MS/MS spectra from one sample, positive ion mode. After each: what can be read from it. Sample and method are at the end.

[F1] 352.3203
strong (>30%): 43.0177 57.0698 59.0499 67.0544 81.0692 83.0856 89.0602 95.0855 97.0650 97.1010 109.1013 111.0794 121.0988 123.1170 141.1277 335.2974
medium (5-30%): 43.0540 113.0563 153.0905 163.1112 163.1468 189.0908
Tentative composition C22H42NO2+. Confidence 0.82. tR 1.3 min.
Fragment ions: m/z 43.0177 C2H3O+ | m/z 43.0540 C3H7+ | m/z 57.0698 C4H9+ | m/z 59.0499 C3H7O+ | m/z 67.0544 C5H7+ | m/z 81.0692 C6H9+ | m/z 83.0856 C6H11+ | m/z 95.0855 C7H11+ | m/z 97.0650 C6H9O+ | m/z 97.1010 C7H13+ | m/z 109.1013 C8H13+ | m/z 111.0794 C7H11O+ | m/z 123.1170 C9H15+ | m/z 141.1277 C9H17O+ | m/z 153.0905 C9H13O2+ loss of C13H29N | m/z 163.1112 C11H15O+ loss of C11H27NO | m/z 163.1468 C12H19+ loss of C10H23NO2

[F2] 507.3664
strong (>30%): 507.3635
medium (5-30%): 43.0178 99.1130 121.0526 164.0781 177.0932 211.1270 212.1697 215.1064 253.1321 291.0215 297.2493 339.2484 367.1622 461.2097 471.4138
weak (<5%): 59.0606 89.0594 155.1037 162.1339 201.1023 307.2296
Fragments with one fitting formula: 89.0594 C4H9O2+, 59.0606 C2H7N2+, 43.0178 C2H3O+. Commonly read as 89.0594 (polyethylene glycol unit), though other structures fit. tR 1.3 min.

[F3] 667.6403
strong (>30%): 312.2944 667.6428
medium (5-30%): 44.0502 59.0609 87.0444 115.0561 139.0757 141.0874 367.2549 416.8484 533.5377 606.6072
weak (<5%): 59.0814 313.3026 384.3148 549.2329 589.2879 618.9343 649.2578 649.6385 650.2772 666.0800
Tentative composition C42H84NO4+. The selected precursor is its M+1 isotope peak. tR 1.5 min.

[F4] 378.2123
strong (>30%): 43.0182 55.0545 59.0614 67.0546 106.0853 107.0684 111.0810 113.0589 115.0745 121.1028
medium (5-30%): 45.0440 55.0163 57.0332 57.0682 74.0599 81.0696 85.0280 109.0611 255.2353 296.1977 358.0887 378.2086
Fragments with one fitting formula: 111.0810 C7H11O+, 106.0853 C4H12NO2+, 85.0280 C4H5O2+, 81.0696 C6H9+, 74.0599 C3H8NO+, 67.0546 C5H7+, 59.0614 C2H7N2+, 57.0332 C3H5O+, 55.0545 C4H7+, 43.0182 C2H3O+. tR 0.1 min.

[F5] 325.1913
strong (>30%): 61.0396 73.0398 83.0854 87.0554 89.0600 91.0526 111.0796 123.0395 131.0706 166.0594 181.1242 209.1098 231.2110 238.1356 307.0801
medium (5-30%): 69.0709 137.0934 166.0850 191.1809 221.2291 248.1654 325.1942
Fragments with one fitting formula: 89.0600 C4H9O2+, 87.0554 C3H7N2O+, 83.0854 C6H11+, 73.0398 C2H5N2O+, 69.0709 C5H9+. Commonly read as 89.0600 (polyethylene glycol unit), though other structures fit. tR 0.8 min.

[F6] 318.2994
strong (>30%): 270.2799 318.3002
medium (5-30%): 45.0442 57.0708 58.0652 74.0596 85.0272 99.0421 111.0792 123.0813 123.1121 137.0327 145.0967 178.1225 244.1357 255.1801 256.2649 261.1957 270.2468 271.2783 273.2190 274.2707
Tentative composition C18H40NO3+. tR 0.7 min.

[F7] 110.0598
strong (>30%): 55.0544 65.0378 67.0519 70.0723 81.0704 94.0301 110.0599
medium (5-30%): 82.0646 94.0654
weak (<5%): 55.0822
Ion C6H8NO+, likely [M+H]+ of C6H7NO; structure open. tR 1.4 min.

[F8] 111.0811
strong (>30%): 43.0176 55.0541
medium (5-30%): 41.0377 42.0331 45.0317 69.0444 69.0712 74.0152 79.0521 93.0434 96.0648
Tentative composition C7H11O+. The call may need more than this one scan. Confidence 0.62. tR 0.4 min.
Fragment ions: m/z 41.0377 C3H5+ loss of C4H6O | m/z 43.0176 C2H3O+ loss of C5H8 | m/z 55.0541 C4H7+ loss of C3H4O

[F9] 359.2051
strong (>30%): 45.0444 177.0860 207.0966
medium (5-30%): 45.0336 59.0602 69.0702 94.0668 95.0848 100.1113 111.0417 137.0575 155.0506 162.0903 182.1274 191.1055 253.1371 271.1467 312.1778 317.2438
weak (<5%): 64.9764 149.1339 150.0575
Fragments with one fitting formula: 100.1113 C6H14N+, 69.0702 C5H9+, 59.0602 C2H7N2+, 45.0336 C2H5O+. tR 0.6 min.

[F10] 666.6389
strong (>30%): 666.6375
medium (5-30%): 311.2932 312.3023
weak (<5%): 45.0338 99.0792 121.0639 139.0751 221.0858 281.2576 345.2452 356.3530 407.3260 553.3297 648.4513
Tentative composition C42H84NO4+. Confidence 0.70. tR 1.4 min.
Possible structures for C42H84NO4 [M]+ (probability): 34% dimethylbis[2-(octadecanoyloxy)ethyl]azanium, CCCCCCCCCCCCCCCCCC(=O)OCC[N+](C)(C)CCOC(=O)CCCCCCCCCCCCCCCCC | 66% not listed
Fragment ions: m/z 45.0338 C2H5O+ | m/z 99.0792 C6H11O+ | m/z 121.0639 C8H9O+ | m/z 139.0751 C8H11O2+ | m/z 311.2932 C20H39O2+ | m/z 356.3530 C22H46NO2+ | m/z 666.6375 C42H84NO4+ precursor

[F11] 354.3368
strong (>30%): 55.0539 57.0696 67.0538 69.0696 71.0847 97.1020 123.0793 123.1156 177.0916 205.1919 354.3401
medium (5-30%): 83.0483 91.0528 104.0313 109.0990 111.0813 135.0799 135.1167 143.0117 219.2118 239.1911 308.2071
Tentative composition C22H44NO2+. Confidence 0.82. tR 0.2 min.
Fragment ions: m/z 55.0539 C4H7+ | m/z 57.0696 C4H9+ | m/z 67.0538 C5H7+ | m/z 69.0696 C5H9+ | m/z 71.0847 C5H11+ | m/z 83.0483 C5H7O+ | m/z 97.1020 C7H13+ | m/z 111.0813 C7H11O+ | m/z 123.0793 C8H11O+ | m/z 123.1156 C9H15+ | m/z 135.0799 C9H11O+ | m/z 135.1167 C10H15+ | m/z 354.3401 C22H44NO2+ precursor

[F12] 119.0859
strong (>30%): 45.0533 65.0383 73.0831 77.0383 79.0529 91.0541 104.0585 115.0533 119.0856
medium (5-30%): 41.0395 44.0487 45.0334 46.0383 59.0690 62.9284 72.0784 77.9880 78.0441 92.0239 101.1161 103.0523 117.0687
Composition C9H11+; not identified further. tR 0.7 min.

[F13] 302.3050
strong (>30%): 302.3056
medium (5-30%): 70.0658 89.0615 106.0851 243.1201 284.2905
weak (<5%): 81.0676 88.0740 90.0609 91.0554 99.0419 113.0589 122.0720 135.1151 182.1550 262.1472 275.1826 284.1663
Tentative composition C18H40NO2+. tR 0.8 min.

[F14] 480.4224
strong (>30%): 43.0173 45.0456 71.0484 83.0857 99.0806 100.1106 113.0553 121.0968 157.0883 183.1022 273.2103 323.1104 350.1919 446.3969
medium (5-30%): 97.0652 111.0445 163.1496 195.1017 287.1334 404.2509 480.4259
Fragments with one fitting formula: 111.0445 C6H7O2+, 97.0652 C6H9O+, 83.0857 C6H11+, 43.0173 C2H3O+. tR 0.5 min.

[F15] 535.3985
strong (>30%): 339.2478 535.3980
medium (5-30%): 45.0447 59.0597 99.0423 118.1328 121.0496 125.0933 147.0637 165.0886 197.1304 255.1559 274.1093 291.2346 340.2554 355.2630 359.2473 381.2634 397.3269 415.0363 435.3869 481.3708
Fragments with one fitting formula: 118.1328 C5H16N3+, 59.0597 C2H7N2+. tR 1.3 min.

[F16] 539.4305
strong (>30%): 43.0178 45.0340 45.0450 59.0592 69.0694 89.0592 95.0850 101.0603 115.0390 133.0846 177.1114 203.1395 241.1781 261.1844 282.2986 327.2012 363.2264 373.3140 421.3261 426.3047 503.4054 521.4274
Fragments with one fitting formula: 115.0390 C5H7O3+, 101.0603 C5H9O2+, 95.0850 C7H11+, 89.0592 C4H9O2+, 69.0694 C5H9+, 59.0592 C2H7N2+, 45.0340 C2H5O+, 43.0178 C2H3O+. Commonly read as 89.0592 (polyethylene glycol unit), though other structures fit. tR 1.3 min.

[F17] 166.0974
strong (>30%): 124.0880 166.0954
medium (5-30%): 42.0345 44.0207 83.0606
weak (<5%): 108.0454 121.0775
Ion C8H12N3O+, likely [M+H]+ of C8H11N3O; structure open. tR 0.7 min.

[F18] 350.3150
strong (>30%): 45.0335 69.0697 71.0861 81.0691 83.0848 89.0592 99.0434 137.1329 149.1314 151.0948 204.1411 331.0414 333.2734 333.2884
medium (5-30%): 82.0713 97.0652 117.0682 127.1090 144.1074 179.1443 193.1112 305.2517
Candidate ion formulas, none certain: C21H40N3O+ 0.59. The first would be C21H39N3O as [M+H]+. Assuming C21H40N3O+: fragments: 333.2884 C21H37N2O+, 149.1314 C11H17+, 137.1329 C10H17+, 97.0652 C6H9O+, 83.0848 C6H11+, 81.0691 C6H9+, 71.0861 C5H11+, 69.0697 C5H9+, 45.0335 C2H5O+. Neutral losses: NH3 to 333.2884. tR 0.4 min.

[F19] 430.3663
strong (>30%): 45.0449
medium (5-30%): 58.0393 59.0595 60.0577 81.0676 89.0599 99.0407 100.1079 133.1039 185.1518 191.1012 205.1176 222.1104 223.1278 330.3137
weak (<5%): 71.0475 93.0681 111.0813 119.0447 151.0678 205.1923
Fragments with one fitting formula: 89.0599 C4H9O2+, 59.0595 C2H7N2+. tR 1.5 min.

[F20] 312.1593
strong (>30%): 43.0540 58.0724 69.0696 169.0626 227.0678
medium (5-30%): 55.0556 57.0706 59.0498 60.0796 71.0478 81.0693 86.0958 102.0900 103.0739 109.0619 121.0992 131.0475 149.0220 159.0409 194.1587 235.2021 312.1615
Candidate ion formulas, none certain: C11H26N3O5S+ 0.08. Fragments with one fitting formula: 86.0958 C5H12N+, 81.0693 C6H9+, 69.0696 C5H9+, 60.0796 C3H10N+, 59.0498 C3H7O+, 57.0706 C4H9+, 43.0540 C3H7+. tR 1.0 min.

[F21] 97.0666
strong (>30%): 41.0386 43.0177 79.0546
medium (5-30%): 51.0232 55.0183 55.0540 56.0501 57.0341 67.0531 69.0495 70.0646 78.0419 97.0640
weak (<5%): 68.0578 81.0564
Fragments with one fitting formula: 79.0546 C6H7+, 57.0341 C3H5O+, 55.0540 C4H7+, 55.0183 C3H3O+, 51.0232 C4H3+, 43.0177 C2H3O+, 41.0386 C3H5+. tR 1.3 min.

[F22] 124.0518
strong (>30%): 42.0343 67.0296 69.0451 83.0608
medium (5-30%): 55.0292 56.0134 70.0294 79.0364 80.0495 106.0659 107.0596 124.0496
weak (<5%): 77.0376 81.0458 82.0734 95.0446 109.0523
Fragments with one fitting formula: 80.0495 C5H6N+, 70.0294 C3H4NO+, 69.0451 C3H5N2+, 67.0296 C3H3N2+, 56.0134 C2H2NO+, 55.0292 C2H3N2+, 42.0343 C2H4N+. tR 1.6 min.

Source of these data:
Sample origin: Homo sapiens
Acquired on: 6545 Q-TOF LC/MS
Dose: 2 uL injection
Data set: Metabolomics Workbench ST001753 - GNPS Modifying Chromatography Conditions for Improved Unknown Feature Identification in Untargeted Metabolomics
